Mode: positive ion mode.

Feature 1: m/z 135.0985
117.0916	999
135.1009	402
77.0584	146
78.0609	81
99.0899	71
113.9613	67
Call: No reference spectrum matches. Formula: undetermined. By mass alone: 77.0584 C3H9O2+. Retention 0.9 min.

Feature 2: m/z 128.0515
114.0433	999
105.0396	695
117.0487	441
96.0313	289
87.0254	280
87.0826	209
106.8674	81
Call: Best ion formula, uncertain: C6H10NS+. A better scan would help confirm this. Some main peaks are unassigned, so the spectrum may be mixed. Retention 0.9 min.

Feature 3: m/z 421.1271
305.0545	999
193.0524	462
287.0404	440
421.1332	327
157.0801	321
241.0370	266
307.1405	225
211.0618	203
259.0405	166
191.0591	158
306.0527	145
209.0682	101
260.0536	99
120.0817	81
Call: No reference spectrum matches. Candidate ion formulas, none certain: C16H25N2O9S+, score 0.14. Retention 0.9 min.

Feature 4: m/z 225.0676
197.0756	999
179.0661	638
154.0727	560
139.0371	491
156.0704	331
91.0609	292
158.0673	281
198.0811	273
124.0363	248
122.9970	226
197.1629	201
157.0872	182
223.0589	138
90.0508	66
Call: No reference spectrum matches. Candidate ion formulas, none certain: C10H13N2O2S+, score 0.09. Retention 1.0 min.

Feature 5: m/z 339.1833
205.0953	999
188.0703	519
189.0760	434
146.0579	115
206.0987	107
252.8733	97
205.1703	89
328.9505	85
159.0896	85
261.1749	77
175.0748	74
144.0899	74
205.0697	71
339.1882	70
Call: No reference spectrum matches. Candidate ion formulas, none certain: C19H23N4O2+, score 0.09. Retention 1.1 min.

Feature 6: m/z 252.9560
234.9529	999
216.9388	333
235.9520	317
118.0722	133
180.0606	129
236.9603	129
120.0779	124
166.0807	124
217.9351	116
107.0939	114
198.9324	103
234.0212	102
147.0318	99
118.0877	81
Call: Reads as inorganic or metal-containing ion. Estimated probability 0.80. Retention 1.2 min.

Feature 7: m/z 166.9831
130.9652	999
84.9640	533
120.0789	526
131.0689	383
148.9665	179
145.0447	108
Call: Reads as inorganic or metal-containing ion. A better scan would help confirm this. Estimated probability 0.67. Retention 1.3 min.

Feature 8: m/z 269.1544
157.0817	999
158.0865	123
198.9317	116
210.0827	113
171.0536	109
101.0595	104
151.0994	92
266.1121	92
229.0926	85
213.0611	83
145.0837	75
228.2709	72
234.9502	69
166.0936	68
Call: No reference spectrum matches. Formula: undetermined. Mass differences fit C3H9N to 210.0827. Retention 1.5 min.

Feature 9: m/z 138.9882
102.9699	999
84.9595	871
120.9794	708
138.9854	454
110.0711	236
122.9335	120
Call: Reads as inorganic or metal-containing ion. A better scan would help confirm this. Estimated probability 0.77. Retention 1.6 min.

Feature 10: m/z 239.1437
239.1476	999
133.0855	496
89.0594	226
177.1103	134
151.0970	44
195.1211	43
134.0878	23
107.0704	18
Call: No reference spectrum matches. Candidate ion formulas, none certain: C10H24O4P+, score 0.12. By mass alone: 89.0594 C4H9O2+. Often a marker: 89.0594 (polyethylene glycol unit); isomers are possible. Retention 1.8 min.

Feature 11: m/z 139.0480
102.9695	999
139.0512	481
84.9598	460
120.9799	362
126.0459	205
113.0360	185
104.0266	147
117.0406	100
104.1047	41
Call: Reads as inorganic or metal-containing ion. Estimated probability 0.80. Retention 1.8 min.

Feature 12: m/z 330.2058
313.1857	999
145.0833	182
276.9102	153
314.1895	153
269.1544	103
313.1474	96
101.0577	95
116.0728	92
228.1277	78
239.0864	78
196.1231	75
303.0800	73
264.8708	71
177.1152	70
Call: Best ion formula, uncertain: C20H28NO3+. Some main peaks are unassigned, so the spectrum may be mixed. Retention 1.9 min.

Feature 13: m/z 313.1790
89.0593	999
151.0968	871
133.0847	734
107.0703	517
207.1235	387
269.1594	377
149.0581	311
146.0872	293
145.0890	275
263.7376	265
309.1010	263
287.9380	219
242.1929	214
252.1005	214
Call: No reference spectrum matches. Candidate ion formulas, none certain: C15H25N2O5+, score 0.11. By mass alone: 89.0593 C4H9O2+. Often a marker: 89.0593 (polyethylene glycol unit); isomers are possible. Retention 1.9 min.

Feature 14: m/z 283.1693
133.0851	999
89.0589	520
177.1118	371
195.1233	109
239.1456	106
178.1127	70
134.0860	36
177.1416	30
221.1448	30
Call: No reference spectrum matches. Candidate ion formulas, none certain: C12H28O5P+, score 0.53. If right, neutral C12H27O5P, [M+H]+. By mass alone: 89.0589 C4H9O2+. Often a marker: 89.0589 (polyethylene glycol unit); isomers are possible. Retention 2.1 min.

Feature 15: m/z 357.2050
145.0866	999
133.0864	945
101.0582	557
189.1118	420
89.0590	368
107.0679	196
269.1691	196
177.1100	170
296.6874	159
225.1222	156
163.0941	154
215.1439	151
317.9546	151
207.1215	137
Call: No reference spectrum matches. Formula: undetermined. By mass alone: 89.0590 C4H9O2+. Often a marker: 89.0590 (polyethylene glycol unit); isomers are possible. Retention 2.2 min.

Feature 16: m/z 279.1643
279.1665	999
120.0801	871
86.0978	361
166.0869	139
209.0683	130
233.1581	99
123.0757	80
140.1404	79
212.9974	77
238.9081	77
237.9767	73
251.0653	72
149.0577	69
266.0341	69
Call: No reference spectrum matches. Formula: undetermined. Mass differences fit CH2O2 to 233.1581. By mass alone: 86.0978 C5H12N+. Often a marker: 86.0978 (leucine or isoleucine immonium); isomers are possible. Retention 2.6 min.

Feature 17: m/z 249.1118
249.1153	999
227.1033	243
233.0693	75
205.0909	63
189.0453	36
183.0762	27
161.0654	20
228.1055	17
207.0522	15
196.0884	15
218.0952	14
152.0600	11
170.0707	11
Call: Probably not a sample metabolite as such: calcium adduct ion, CaC9H20N3ONa+. Estimated probability 0.59. Retention 2.7 min.

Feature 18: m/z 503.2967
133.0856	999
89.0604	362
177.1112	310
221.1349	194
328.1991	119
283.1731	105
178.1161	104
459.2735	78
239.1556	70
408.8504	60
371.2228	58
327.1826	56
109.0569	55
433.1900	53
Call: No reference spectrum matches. Candidate ion formulas, none certain: C24H43N2O9+, score 0.08. By mass alone: 89.0604 C4H9O2+. Often a marker: 89.0604 (polyethylene glycol unit); isomers are possible. Retention 2.8 min.

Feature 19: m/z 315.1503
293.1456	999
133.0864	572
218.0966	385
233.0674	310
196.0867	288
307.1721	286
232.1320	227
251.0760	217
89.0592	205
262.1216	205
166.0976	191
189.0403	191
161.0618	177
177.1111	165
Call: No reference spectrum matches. Formula: undetermined. By mass alone: 89.0592 C4H9O2+. Often a marker: 89.0592 (polyethylene glycol unit); isomers are possible. Retention 3.0 min.

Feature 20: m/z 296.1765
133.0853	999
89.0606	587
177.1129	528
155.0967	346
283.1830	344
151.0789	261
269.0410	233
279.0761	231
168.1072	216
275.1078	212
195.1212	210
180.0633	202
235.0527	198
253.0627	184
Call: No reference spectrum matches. Formula: undetermined. By mass alone: 89.0606 C4H9O2+. Often a marker: 89.0606 (polyethylene glycol unit); isomers are possible. Retention 3.0 min.

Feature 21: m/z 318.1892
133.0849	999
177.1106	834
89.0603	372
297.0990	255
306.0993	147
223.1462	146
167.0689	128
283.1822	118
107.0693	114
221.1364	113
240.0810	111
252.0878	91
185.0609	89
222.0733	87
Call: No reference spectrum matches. Candidate ion formulas, none certain: C15H28NO6+, score 0.17. By mass alone: 107.0693 C4H11O3+, 89.0603 C4H9O2+. Often a marker: 89.0603 (polyethylene glycol unit); isomers are possible. Retention 3.0 min.

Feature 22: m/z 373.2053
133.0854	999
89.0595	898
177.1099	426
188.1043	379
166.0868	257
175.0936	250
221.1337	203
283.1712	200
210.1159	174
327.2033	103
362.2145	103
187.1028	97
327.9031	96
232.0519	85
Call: Best ion formula, uncertain: C15H33O10+. A better scan would help confirm this. Estimated probability 0.75. Retention 3.2 min.
Peak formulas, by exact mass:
- 327.2033 C14H31O8+
- 133.0854 C6H13O3+
- 89.0595 C4H9O2+

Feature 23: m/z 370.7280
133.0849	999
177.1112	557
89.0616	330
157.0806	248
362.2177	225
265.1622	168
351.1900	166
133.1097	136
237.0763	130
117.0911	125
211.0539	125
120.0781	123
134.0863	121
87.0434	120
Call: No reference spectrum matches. Formula: undetermined. By mass alone: 89.0616 C4H9O2+, 87.0434 C4H7O2+. Often a marker: 89.0616 (polyethylene glycol unit); isomers are possible. Retention 3.2 min.

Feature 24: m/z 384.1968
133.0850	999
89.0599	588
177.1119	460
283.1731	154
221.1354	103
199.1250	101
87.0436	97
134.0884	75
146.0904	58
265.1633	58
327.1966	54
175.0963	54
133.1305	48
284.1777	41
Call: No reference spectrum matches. Formula: undetermined. By mass alone: 89.0599 C4H9O2+, 87.0436 C4H7O2+. Often a marker: 89.0599 (polyethylene glycol unit); isomers are possible. Retention 3.2 min.

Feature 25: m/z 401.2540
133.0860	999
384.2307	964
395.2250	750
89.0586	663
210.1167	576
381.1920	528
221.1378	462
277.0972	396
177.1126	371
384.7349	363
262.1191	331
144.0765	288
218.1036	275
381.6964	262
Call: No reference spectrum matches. Formula: undetermined. Mass differences fit NH3 to 384.2307. By mass alone: 89.0586 C4H9O2+. Often a marker: 89.0586 (polyethylene glycol unit); isomers are possible. Retention 3.2 min.

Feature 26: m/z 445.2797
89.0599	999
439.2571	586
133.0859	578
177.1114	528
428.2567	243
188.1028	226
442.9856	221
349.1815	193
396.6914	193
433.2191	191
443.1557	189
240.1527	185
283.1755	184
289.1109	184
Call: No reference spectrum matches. Formula: undetermined. Mass differences fit NH3 to 428.2567. By mass alone: 89.0599 C4H9O2+. Often a marker: 89.0599 (polyethylene glycol unit); isomers are possible. Retention 3.3 min.

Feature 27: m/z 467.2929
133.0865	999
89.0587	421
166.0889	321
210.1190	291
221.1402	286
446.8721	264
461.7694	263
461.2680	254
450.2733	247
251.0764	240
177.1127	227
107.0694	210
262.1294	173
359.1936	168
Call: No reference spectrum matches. Formula: undetermined. By mass alone: 107.0694 C4H11O3+, 89.0587 C4H9O2+. Often a marker: 89.0587 (polyethylene glycol unit); isomers are possible. Retention 3.4 min.

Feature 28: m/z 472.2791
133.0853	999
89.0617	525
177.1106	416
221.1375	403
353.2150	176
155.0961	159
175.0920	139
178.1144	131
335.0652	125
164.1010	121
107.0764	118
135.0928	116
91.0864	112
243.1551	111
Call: Best ion formula, uncertain: C20H42NO11+. Estimated probability 0.54. Retention 3.4 min.
Peak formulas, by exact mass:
- 353.2150 C16H33O8+
- 221.1375 C10H21O5+
- 177.1106 C8H17O4+
- 133.0853 C6H13O3+

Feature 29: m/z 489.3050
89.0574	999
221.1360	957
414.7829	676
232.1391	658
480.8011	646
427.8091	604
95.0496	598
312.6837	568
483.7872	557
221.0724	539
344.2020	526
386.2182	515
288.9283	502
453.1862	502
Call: Best ion formula, uncertain: C25H45O9+. The call may need more than this one scan. Some main peaks are unassigned, so the spectrum may be mixed. Retention 3.4 min.

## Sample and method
Species: Homo sapiens
MS platform: maXis
Preparation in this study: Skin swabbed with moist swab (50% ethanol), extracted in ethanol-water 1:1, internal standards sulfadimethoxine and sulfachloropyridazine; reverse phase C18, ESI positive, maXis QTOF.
Clinical group: healthy
Material: facial skin swab
Extract: ethanol-water 1:1
Method: C18 reverse phase, ESI positive, maXis
Title: Shiseido skin samples
